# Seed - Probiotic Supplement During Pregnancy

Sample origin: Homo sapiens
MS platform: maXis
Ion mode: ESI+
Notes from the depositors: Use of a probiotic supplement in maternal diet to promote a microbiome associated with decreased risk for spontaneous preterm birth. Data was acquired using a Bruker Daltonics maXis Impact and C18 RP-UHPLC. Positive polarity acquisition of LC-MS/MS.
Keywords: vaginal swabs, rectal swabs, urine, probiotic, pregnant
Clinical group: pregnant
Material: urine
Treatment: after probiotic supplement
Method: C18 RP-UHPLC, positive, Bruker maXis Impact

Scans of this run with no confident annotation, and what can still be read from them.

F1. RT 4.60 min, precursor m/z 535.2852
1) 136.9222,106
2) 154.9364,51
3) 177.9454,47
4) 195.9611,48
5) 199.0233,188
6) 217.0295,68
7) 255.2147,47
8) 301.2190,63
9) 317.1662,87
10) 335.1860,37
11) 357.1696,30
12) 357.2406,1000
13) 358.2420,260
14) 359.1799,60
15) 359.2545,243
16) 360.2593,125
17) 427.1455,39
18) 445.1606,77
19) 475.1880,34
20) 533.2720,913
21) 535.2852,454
Tentative composition C27H42NaO9+. The selected precursor is its M+2 isotope peak. (p = 0.61)

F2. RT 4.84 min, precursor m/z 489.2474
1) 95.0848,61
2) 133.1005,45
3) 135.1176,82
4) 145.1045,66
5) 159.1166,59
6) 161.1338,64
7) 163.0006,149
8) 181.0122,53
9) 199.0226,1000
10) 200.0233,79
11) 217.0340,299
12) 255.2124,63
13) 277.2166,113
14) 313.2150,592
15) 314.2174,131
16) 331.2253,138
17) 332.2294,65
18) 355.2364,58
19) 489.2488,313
Likely Androsterone glucuronide, CC12CCC3C(CCC4CC(OC5OC(C(=O)O)C(O)C(O)C5O)CCC43C)C1CCC2=O or a close isomer (C25H38O8, [M+Na]+). (p = 0.88).
Peak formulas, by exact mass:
- m/z 489.2488 C25H38NaO8+ (precursor)
- m/z 331.2253 C19H32NaO3+
- m/z 313.2150 C19H30NaO2+
- m/z 255.2124 C19H27+
- m/z 199.0226 C6H8NaO6+
- m/z 181.0122 C6H6NaO5+
- m/z 163.0006 C6H4NaO4+
- m/z 161.1338 C12H17+
- m/z 159.1166 C12H15+
- m/z 135.1176 C10H15+
Chance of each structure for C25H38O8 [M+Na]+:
- Androsterone glucuronide, CC12CCC3C(CCC4CC(OC5OC(C(=O)O)C(O)C(O)C5O)CCC43C)C1CCC2=O: 0.88
- 5alpha-dihydrotestosterone 17-O-(beta-glucuronate), CC12CCC(=O)CC1CCC1C2CCC2(C)C(OC3OC(C(=O)O)C(O)C(O)C3O)CCC12: 0.05
- other: 0.07

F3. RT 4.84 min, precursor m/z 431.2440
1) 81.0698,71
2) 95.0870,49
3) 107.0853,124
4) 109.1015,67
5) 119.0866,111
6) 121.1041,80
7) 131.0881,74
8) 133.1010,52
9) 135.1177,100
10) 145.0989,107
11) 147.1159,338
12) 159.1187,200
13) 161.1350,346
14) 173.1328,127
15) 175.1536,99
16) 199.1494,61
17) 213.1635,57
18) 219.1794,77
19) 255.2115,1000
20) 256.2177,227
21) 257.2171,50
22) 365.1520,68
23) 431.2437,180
Likely Androsterone glucuronide, CC12CCC3C(CCC4CC(OC5OC(C(=O)O)C(O)C(O)C5O)CCC43C)C1CCC2=O or a close isomer (C25H38O8, [M+H-2H2O]+). Likely class: Steroids and steroid derivatives. (p = 0.81).
Peak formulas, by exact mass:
- m/z 431.2437 C25H35O6+ (precursor)
- m/z 255.2115 C19H27+
- m/z 213.1635 C16H21+
- m/z 199.1494 C15H19+
- m/z 173.1328 C13H17+
- m/z 159.1187 C12H15+
- m/z 135.1177 C10H15+
- m/z 133.1010 C10H13+
- m/z 119.0866 C9H11+
- m/z 109.1015 C8H13+
- m/z 107.0853 C8H11+
- m/z 95.0870 C7H11+
- m/z 81.0698 C6H9+
Chance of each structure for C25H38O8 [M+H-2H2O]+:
- Androsterone glucuronide, CC12CCC3C(CCC4CC(OC5OC(C(=O)O)C(O)C(O)C5O)CCC43C)C1CCC2=O: 0.81
- 5alpha-dihydrotestosterone 17-O-(beta-glucuronate), CC12CCC(=O)CC1CCC1C2CCC2(C)C(OC3OC(C(=O)O)C(O)C(O)C3O)CCC12: 0.06
- other: 0.13

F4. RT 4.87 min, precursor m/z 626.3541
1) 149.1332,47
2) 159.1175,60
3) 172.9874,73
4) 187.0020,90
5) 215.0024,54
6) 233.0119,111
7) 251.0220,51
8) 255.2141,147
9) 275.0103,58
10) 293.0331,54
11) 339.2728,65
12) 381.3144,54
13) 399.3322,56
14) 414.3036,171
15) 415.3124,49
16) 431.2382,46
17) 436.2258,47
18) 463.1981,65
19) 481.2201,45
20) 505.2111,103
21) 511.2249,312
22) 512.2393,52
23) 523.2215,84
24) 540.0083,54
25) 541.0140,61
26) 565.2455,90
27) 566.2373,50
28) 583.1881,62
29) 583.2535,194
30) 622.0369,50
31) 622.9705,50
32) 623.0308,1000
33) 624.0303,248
Tentative composition C32H52NO11+. Some main peaks are unassigned, so the spectrum may be mixed.

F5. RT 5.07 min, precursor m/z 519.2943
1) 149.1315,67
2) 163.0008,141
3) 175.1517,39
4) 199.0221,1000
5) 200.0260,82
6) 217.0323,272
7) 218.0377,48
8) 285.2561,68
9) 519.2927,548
Likely Pregnanediol glucuronide, CC(O)C1CCC2C3CCC4CC(OC5OC(C(=O)O)C(O)C(O)C5O)CCC4(C)C3CCC12C or a close isomer (C27H44O8, [M+Na]+). Likely class: Steroids and steroid derivatives. (p = 0.71).
Peak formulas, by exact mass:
- m/z 519.2927 C27H44NaO8+ (precursor)
- m/z 217.0323 C6H10NaO7+
- m/z 199.0221 C6H8NaO6+
- m/z 163.0008 C6H4NaO4+
Chance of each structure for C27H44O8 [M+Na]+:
- Pregnanediol glucuronide, CC(O)C1CCC2C3CCC4CC(OC5OC(C(=O)O)C(O)C(O)C5O)CCC4(C)C3CCC12C: 0.71
- other: 0.29

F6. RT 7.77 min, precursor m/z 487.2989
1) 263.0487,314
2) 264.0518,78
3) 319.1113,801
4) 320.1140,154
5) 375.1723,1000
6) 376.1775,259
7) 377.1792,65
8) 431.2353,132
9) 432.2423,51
[M+H]+ of C29H43O4P; best candidate, uncertain: CC(C)(C)c1cc2c(c(C(C)(C)C)c1)OP(=O)(O)Oc1c(cc(C(C)(C)C)cc1C(C)(C)C)C2. (p = 0.53).
Peak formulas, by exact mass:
- m/z 431.2353 C25H36O4P+
- m/z 375.1723 C21H28O4P+
- m/z 319.1113 C17H20O4P+
Chance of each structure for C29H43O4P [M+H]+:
- CC(C)(C)c1cc2c(c(C(C)(C)C)c1)OP(=O)(O)Oc1c(cc(C(C)(C)C)cc1C(C)(C)C)C2: 0.53
- CC(C)(C)c1ccc2c(C(C)(C)C)c1Cc1c(C(C)(C)C)ccc(c1C(C)(C)C)OP(=O)(O)O2: 0.04
- COP1(=O)Oc2c(cc(C(C)(C)C)cc2C(C)(C)C)-c2cc(C(C)(C)C)cc(C(C)(C)C)c2O1: 0.04
- CC(C)(C)c1cc2c(c(C(C)(C)C)c1)Cc1c(cc(C(C)(C)C)cc1C(C)(C)C)OP(=O)(O)O2: 0.04
- other: 0.35

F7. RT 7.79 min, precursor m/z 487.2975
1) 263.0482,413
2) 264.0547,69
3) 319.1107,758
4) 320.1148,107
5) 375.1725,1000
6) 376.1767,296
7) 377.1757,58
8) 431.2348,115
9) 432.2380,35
[M+H]+ of C29H43O4P; best candidate, uncertain: CC(C)(C)c1cc2c(c(C(C)(C)C)c1)OP(=O)(O)Oc1c(cc(C(C)(C)C)cc1C(C)(C)C)C2. Likely class: Organic phosphoric acids and derivatives. (p = 0.53).
Peak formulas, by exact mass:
- m/z 431.2348 C25H36O4P+
- m/z 375.1725 C21H28O4P+
- m/z 319.1107 C17H20O4P+
- m/z 263.0482 C13H12O4P+
Chance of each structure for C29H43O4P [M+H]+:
- CC(C)(C)c1cc2c(c(C(C)(C)C)c1)OP(=O)(O)Oc1c(cc(C(C)(C)C)cc1C(C)(C)C)C2: 0.53
- CC(C)(C)c1ccc2c(C(C)(C)C)c1Cc1c(C(C)(C)C)ccc(c1C(C)(C)C)OP(=O)(O)O2: 0.04
- COP1(=O)Oc2c(cc(C(C)(C)C)cc2C(C)(C)C)-c2cc(C(C)(C)C)cc(C(C)(C)C)c2O1: 0.04
- CC(C)(C)c1cc2c(c(C(C)(C)C)c1)Cc1c(cc(C(C)(C)C)cc1C(C)(C)C)OP(=O)(O)O2: 0.04
- other: 0.35

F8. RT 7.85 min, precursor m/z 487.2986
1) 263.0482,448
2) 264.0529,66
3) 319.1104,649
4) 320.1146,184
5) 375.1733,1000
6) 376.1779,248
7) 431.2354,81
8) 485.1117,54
[M+H]+ of C29H43O4P; best candidate, uncertain: CC(C)(C)c1cc2c(c(C(C)(C)C)c1)OP(=O)(O)Oc1c(cc(C(C)(C)C)cc1C(C)(C)C)C2. Likely class: Organic phosphoric acids and derivatives. (p = 0.58).
Peak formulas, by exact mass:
- m/z 431.2354 C25H36O4P+
- m/z 375.1733 C21H28O4P+
- m/z 319.1104 C17H20O4P+
- m/z 263.0482 C13H12O4P+
Chance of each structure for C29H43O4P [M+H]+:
- CC(C)(C)c1cc2c(c(C(C)(C)C)c1)OP(=O)(O)Oc1c(cc(C(C)(C)C)cc1C(C)(C)C)C2: 0.58
- other: 0.42

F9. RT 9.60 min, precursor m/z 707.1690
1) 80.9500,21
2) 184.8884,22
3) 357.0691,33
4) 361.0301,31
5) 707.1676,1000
Reads as siloxane background ion. A better scan would help confirm this. (p = 0.93)

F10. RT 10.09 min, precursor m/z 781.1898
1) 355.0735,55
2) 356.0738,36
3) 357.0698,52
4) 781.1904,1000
Reads as siloxane background ion. A better scan would help confirm this. (p = 0.92)

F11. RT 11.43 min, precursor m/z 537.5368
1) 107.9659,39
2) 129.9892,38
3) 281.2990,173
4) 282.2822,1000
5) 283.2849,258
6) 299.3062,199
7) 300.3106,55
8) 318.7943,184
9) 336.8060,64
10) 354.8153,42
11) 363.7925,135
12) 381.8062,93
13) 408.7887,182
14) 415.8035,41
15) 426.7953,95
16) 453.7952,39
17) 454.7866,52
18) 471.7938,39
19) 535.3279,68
Tentatively N-[2-(hexadecanoylamino)ethyl]hexadecanamide, CCCCCCCCCCCCCCCC(=O)NCCNC(=O)CCCCCCCCCCCCCCC or a related isomer (C34H68N2O2, [M+H]+). (p = 0.65).
Peak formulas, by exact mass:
- m/z 299.3062 C18H39N2O+
- m/z 282.2822 C18H36NO+
Chance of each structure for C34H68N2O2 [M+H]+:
- N-[2-(hexadecanoylamino)ethyl]hexadecanamide, CCCCCCCCCCCCCCCC(=O)NCCNC(=O)CCCCCCCCCCCCCCC: 0.65
- other: 0.35

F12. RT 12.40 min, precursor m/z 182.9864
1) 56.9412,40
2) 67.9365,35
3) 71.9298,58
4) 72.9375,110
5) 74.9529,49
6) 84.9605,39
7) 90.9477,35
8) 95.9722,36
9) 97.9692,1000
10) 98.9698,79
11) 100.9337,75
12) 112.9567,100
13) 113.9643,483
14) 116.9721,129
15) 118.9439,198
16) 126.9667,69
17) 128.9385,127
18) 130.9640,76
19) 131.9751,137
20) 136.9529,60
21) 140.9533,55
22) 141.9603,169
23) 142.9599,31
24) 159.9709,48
Reads as inorganic or metal-containing ion. (p = 0.80)
